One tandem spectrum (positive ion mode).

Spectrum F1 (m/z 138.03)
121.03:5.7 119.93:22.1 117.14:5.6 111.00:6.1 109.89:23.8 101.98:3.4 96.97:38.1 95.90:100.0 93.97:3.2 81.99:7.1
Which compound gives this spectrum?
Reads as inorganic or metal-containing ion. Estimated probability 0.65. Eluted at 0.3 min.

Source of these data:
Study organism: Coral reef sea water
MS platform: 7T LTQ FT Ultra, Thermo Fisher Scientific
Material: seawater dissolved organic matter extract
Setting: near-shore hard bottom reef
Method: reverse phase LC, positive ESI, FT-ICR
Treatment: off reef seawater
Dataset: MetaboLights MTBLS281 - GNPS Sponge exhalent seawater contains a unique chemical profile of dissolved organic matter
